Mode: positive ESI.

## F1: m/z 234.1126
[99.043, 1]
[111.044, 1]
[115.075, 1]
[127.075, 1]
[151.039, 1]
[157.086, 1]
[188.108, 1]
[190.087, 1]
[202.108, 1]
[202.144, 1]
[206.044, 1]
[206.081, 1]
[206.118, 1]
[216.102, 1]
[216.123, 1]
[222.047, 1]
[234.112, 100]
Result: The ion is C13H16NO3+. Retention time: 1.2 min.
Fragment ions: 234.112 C13H16NO3+ precursor; 206.118 C12H16NO2+ (CO lost); 206.081 C11H12NO3+ (C2H4 lost); 190.087 C11H12NO2+ (C2H4O lost); 157.086 C8H13O3+ (C5H3N lost); 151.039 C8H7O3+ (C5H9N lost); 127.075 C7H11O2+; 115.075 C6H11O2+; 111.044 C6H7O2+; 99.043 C5H7O2+

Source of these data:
Source given for the study: environmental samples
Acquired on: LTQ Orbitrap Elite
Preparation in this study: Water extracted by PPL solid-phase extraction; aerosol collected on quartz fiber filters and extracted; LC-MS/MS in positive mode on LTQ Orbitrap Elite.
Material: seawater or river water
Method: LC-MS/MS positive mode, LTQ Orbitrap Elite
Setting: surf zone
Extract: PPL solid-phase extraction
Latitude and longitude as deposited: 32.54 N, 117.13 W
Site: Border Field
Title: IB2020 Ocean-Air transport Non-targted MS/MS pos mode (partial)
